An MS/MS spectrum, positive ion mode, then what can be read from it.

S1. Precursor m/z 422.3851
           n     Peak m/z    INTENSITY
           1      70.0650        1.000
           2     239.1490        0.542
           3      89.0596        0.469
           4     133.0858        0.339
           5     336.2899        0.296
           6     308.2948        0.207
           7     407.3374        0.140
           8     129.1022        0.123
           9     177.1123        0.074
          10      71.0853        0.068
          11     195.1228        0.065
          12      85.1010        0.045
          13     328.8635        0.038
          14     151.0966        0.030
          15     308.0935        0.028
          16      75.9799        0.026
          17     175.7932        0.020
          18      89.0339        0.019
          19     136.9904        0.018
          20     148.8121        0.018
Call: By mass alone: 129.1022 C6H13N2O+, 89.0596 C4H9O2+, 71.0853 C5H11+, 70.0650 C4H8N+. It comes off at 2.7 min. CE 35.

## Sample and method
Species: Homo sapiens
MS platform: Obitrap ID-X Tribrid
Run details: decomposition stage: Skeletonised; method: reversed-phase C18, positive ESI, lipidomics; time: 834 days post-mortem; clinical group: deceased body donor; material: tibial bone
Data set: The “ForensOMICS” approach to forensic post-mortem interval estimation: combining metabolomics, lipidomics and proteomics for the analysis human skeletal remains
